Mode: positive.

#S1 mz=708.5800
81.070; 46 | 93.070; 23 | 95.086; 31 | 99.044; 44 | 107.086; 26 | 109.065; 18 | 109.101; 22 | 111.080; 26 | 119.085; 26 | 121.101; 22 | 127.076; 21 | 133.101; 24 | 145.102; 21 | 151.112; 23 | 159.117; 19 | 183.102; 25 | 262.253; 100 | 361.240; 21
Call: Ion formula probably C42H78NO7+. This ion alone may not settle the call. (p = 0.57). Retention 6.9 min.

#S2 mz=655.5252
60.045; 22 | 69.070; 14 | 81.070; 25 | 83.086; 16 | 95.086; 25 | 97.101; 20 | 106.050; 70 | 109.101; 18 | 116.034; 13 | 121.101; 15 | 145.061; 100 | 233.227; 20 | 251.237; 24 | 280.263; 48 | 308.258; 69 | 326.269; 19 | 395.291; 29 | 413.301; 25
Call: Main product ions: 308.258 C19H34NO2+, 280.263 C18H34NO+, 145.061 C5H9N2O3+, 106.050 C3H8NO3+. Likely formula C37H70N2O7 ([M+H]+, ion C37H71N2O7+). (p = 0.99). Retention 7.0 min.
Candidates for C37H70N2O7 [M+H]+, with the chance of each: CC(C)CCCCCCCCCCCC(=O)OC(CCCCCCCCCCCC(C)C)CC(=O)NCC(=O)NC(CO)C(=O)O (30%) | NAGlySer 15:0/17:0, CCCCCCCCCCCCCCC(=O)OC(CCCCCCCC)CCCCCCCC(=O)NCC(=O)NC(CO)C(=O)O (3%) | something else (67%)

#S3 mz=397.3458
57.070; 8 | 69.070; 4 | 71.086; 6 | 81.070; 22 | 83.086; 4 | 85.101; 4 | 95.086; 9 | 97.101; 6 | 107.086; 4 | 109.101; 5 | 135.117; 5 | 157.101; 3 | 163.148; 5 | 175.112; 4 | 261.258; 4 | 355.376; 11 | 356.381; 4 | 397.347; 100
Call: Fragments: 95.086 C7H11+, 81.070 C6H9+, 57.070 C4H9+. Likely formula C28H44O ([M+H]+, ion C28H45O+). Likely class: Steroids and steroid derivatives. (p = 0.76). Retention 7.0 min.
Candidates for C28H44O [M+H]+, with the chance of each: campesta-3,5-dien-7-one, CC(C)C(C)CCC(C)C1CCC2C3C(=O)C=C4C=CCCC4(C)C3CCC12C (10%) | something else (90%)

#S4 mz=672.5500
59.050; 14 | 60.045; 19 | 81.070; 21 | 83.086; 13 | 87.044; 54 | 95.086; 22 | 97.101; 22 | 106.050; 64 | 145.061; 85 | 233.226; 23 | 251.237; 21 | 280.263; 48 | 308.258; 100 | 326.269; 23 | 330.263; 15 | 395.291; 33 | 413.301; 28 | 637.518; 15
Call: Peaks explained: 413.301 C22H41N2O5+, 308.258 C19H34NO2+, 280.263 C18H34NO+, 145.061 C5H9N2O3+, 106.050 C3H8NO3+, 87.044 C4H7O2+. Tentatively CC(C)CCCCCCCCCCCC(=O)OC(CCCCCCCCCCCC(C)C)CC(=O)NCC(=O)NC(CO)C(=O)O or a related isomer (C37H70N2O7, [M+NH4]+). Likely class: Carboxylic acids and derivatives. (p = 0.52). Retention 6.9 min.
Candidates for C37H70N2O7 [M+NH4]+, with the chance of each: CC(C)CCCCCCCCCCCC(=O)OC(CCCCCCCCCCCC(C)C)CC(=O)NCC(=O)NC(CO)C(=O)O (20%) | something else (80%)

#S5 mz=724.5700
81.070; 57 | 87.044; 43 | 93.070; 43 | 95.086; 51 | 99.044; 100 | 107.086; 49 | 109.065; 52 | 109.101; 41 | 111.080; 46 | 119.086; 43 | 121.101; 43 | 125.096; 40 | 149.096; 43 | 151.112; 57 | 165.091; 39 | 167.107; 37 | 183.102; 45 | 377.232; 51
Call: Probably HexCer 34:0;O2, C40H79NO8, as [M+Na]+. This ion alone may not settle the call. (p = 0.85). Retention 7.0 min.

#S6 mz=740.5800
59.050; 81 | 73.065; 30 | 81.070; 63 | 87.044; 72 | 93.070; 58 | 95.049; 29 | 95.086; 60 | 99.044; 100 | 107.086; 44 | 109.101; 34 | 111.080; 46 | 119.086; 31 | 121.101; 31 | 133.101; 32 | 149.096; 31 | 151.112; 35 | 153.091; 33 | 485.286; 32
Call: By mass alone: 151.112 C10H15O+, 107.086 C8H11+, 99.044 C5H7O2+, 95.086 C7H11+, 93.070 C7H9+, 87.044 C4H7O2+, 81.070 C6H9+, 59.050 C3H7O+. Ranked ion formulas (unconfirmed): C46H78NO6+ 0.31; C39H83NO9P+ 0.28. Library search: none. Retention 6.9 min.

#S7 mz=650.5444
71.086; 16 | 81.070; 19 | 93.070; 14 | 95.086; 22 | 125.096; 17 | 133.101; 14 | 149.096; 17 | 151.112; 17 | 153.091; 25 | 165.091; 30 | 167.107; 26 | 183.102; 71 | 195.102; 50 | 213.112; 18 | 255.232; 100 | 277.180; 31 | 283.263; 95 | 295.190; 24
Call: By mass alone: 151.112 C10H15O+, 149.096 C10H13O+, 95.086 C7H11+, 93.070 C7H9+, 81.070 C6H9+, 71.086 C5H11+. No confident formula. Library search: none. Retention 6.9 min.

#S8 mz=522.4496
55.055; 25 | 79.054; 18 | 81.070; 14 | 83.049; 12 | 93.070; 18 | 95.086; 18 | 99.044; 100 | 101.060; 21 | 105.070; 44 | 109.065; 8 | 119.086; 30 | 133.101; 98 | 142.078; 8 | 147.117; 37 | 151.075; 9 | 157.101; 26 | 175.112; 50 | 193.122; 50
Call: Ranked ion formulas (unconfirmed): C32H60NO4+ 0.52. If C32H60NO4+: main product ions: 193.122 C12H17O2+, 99.044 C5H7O2+. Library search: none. Retention 6.9 min.

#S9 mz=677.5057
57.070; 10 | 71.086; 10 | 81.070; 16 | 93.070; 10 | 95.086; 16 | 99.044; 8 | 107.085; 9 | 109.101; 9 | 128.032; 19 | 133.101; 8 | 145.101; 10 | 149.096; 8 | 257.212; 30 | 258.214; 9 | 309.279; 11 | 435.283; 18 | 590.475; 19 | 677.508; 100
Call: Ion formula probably C37H70N2NaO7+. This ion alone may not settle the call. (p = 0.74). Retention 6.9 min.

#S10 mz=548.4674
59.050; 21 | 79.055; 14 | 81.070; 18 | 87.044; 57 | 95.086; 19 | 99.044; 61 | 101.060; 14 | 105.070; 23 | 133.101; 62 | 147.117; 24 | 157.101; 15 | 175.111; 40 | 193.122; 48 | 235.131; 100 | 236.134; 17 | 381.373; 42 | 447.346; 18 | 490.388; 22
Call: By mass alone: 157.101 C12H13+, 105.070 C8H9+, 99.044 C5H7O2+, 95.086 C7H11+, 87.044 C4H7O2+, 81.070 C6H9+, 79.055 C6H7+, 59.050 C3H7O+. No confident formula. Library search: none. Retention 6.9 min.

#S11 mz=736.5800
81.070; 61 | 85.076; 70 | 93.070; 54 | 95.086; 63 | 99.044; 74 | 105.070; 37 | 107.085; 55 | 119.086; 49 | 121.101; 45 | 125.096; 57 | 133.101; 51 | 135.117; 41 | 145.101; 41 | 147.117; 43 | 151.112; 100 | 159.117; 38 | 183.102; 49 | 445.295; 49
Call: By mass alone: 151.112 C10H15O+, 145.101 C11H13+, 119.086 C9H11+, 107.085 C8H11+, 95.086 C7H11+, 93.070 C7H9+, 85.076 C4H9N2+, 81.070 C6H9+. No confident formula. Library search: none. Retention 7.0 min.

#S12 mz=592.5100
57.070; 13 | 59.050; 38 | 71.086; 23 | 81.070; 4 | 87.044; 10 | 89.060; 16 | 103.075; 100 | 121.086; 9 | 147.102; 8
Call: Ranked ion formulas (unconfirmed): C40H66NO2+ 0.71. If C40H66NO2+: peaks explained: 103.075 C5H11O2+, 59.050 C3H7O+. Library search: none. Retention 7.0 min.

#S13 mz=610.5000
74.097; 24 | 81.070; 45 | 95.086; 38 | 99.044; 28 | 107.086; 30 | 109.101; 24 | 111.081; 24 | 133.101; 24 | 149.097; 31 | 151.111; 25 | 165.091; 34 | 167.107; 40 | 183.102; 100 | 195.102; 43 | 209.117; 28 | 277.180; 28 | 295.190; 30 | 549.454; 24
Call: By mass alone: 149.097 C10H13O+, 111.081 C7H11O+, 109.101 C8H13+, 107.086 C8H11+, 95.086 C7H11+, 81.070 C6H9+, 74.097 C4H12N+. No confident formula. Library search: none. Retention 6.9 min.

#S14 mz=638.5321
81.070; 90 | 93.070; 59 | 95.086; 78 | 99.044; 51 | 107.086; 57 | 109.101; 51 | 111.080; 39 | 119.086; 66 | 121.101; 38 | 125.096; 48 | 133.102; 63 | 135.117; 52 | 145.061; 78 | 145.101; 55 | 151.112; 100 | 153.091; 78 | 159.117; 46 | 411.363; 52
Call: By mass alone: 145.101 C11H13+, 145.061 C5H9N2O3+, 119.086 C9H11+, 109.101 C8H13+, 107.086 C8H11+, 95.086 C7H11+, 93.070 C7H9+, 81.070 C6H9+. Ranked ion formulas (unconfirmed): C38H72NO6+ 0.15. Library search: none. Retention 7.0 min.

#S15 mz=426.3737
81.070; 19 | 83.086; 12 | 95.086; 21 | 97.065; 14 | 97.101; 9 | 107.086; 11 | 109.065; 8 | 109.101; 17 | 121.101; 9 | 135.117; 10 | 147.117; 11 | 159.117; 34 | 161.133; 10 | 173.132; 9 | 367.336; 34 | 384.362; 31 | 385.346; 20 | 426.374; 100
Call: Mass differences fit C2H2O to 384.362. Fragments: 384.362 C27H46N+, 367.336 C27H43+, 159.117 C12H15+, 95.086 C7H11+. Ion formula probably C29H48NO+. Likely class: Steroids and steroid derivatives. (p = 0.76). Retention 7.0 min.
Candidates, with the chance of each: CC(=O)NC1CCC2(C)C(=CC=C3C2CCC2(C)C3CCC2C(C)CCCC(C)C)C1 as [M+H]+ (7%) | CC(=O)NC1CC2C3CCC(C(C)CCCC(C)C)C3(C)CCC2C2(C)CCC(O)CC12O as [M+H-2H2O]+ (4%) | something else (89%)

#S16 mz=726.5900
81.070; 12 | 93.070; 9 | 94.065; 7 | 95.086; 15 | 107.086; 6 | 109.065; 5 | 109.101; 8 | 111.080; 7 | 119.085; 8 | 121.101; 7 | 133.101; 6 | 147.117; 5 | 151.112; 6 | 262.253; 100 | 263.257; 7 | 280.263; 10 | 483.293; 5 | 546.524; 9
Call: Main product ions: 546.524 C36H68NO2+, 280.263 C18H34NO+, 262.253 C18H32N+, 95.086 C7H11+, 93.070 C7H9+, 81.070 C6H9+. Probably HexCer 36:2;O2, C42H79NO8, as [M+H]+. (p = 0.89). Retention 7.0 min.

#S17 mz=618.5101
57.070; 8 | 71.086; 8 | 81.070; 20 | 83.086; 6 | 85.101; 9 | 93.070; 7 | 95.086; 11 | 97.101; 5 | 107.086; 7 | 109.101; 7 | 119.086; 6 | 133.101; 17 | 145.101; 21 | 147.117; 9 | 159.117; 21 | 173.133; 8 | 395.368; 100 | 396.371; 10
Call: Fragments: 395.368 C29H47+, 159.117 C12H15+, 145.101 C11H13+. Likely formula C38H64O5 ([M+NH4]+, ion C38H68NO5+). (p = 0.78). Retention 6.9 min.

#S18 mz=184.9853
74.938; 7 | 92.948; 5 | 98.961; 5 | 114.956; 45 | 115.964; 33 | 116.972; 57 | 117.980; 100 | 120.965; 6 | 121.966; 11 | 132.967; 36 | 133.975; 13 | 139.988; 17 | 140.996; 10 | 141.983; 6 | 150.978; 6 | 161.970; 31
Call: Likely inorganic or metal-containing ion. (p = 0.80). Retention 6.9 min.

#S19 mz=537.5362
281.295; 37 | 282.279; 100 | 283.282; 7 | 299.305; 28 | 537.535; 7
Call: Fragments: 299.305 C18H39N2O+, 282.279 C18H36NO+, 281.295 C18H37N2+. Likely N-[2-(hexadecanoylamino)ethyl]hexadecanamide, CCCCCCCCCCCCCCCC(=O)NCCNC(=O)CCCCCCCCCCCCCCC or a close isomer (C34H68N2O2, [M+H]+). Likely class: Fatty Acyls. (p = 0.72). Retention 6.9 min.
Candidates for C34H68N2O2 [M+H]+, with the chance of each: N-[2-(hexadecanoylamino)ethyl]hexadecanamide, CCCCCCCCCCCCCCCC(=O)NCCNC(=O)CCCCCCCCCCCCCCC (72%) | 2-hexyl-N-[2-(2-hexyldecanoylamino)ethyl]decanamide, CCCCCCCCC(CCCCCC)C(=O)NCCNC(=O)C(CCCCCC)CCCCCCCC (4%) | something else (24%)

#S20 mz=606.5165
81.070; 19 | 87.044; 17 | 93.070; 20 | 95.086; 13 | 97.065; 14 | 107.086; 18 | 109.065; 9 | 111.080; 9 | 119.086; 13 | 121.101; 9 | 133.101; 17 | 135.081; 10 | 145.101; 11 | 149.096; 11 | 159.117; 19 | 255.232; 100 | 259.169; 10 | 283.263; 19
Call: By mass alone: 159.117 C12H15+, 119.086 C9H11+, 107.086 C8H11+, 97.065 C6H9O+, 95.086 C7H11+, 93.070 C7H9+, 87.044 C4H7O2+, 81.070 C6H9+. No confident formula. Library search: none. Retention 7.0 min.

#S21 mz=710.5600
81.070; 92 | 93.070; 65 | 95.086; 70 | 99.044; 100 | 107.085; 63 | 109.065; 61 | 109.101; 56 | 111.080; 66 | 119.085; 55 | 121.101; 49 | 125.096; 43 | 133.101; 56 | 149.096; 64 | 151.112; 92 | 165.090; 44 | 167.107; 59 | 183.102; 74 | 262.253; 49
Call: By mass alone: 151.112 C10H15O+, 119.085 C9H11+, 109.101 C8H13+, 109.065 C7H9O+, 107.085 C8H11+, 95.086 C7H11+, 93.070 C7H9+, 81.070 C6H9+. Ranked ion formulas (unconfirmed): C41H76NO8+ 0.24. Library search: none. Retention 6.9 min.

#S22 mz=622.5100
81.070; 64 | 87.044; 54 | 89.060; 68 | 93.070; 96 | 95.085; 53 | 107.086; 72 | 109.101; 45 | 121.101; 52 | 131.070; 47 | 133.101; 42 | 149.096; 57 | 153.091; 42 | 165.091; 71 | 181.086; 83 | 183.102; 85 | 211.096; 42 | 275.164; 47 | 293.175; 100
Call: By mass alone: 149.096 C10H13O+, 109.101 C8H13+, 107.086 C8H11+, 95.085 C7H11+, 93.070 C7H9+, 89.060 C4H9O2+, 87.044 C4H7O2+, 81.070 C6H9+. No confident formula. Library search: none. Retention 6.9 min.

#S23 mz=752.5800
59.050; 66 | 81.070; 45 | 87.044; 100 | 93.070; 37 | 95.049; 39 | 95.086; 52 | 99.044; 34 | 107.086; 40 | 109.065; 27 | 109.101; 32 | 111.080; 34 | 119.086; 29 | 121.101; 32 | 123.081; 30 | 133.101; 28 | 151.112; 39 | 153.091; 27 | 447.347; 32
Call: By mass alone: 151.112 C10H15O+, 107.086 C8H11+, 95.086 C7H11+, 95.049 C6H7O+, 93.070 C7H9+, 87.044 C4H7O2+, 81.070 C6H9+, 59.050 C3H7O+. Ranked ion formulas (unconfirmed): C40H83NO9P+ 0.40; C47H78NO6+ 0.16. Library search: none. Retention 6.9 min.

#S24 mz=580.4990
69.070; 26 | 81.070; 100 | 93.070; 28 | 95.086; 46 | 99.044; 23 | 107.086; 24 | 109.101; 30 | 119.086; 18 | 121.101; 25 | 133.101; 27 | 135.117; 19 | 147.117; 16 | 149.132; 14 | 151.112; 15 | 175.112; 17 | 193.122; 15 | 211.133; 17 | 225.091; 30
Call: By mass alone: 119.086 C9H11+, 109.101 C8H13+, 107.086 C8H11+, 99.044 C5H7O2+, 95.086 C7H11+, 93.070 C7H9+, 81.070 C6H9+, 69.070 C5H9+. No confident formula. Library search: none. Retention 6.9 min.

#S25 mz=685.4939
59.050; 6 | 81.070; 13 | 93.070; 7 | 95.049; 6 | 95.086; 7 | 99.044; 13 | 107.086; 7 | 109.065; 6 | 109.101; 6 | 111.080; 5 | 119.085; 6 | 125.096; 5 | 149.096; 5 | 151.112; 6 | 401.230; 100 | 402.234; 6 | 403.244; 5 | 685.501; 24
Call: By mass alone: 119.085 C9H11+, 109.101 C8H13+, 109.065 C7H9O+, 107.086 C8H11+, 99.044 C5H7O2+, 95.086 C7H11+, 93.070 C7H9+, 81.070 C6H9+. No confident formula. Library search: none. Retention 6.9 min.

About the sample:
Sample origin: Homo sapiens
MS platform: Q Exactive
Material: oral cavity
Clinical group: healthy
Extract: ethanol-water (9:1)
Method: C18 positive ESI, Q Exactive
Title: Amerindians UrbanizationGradient
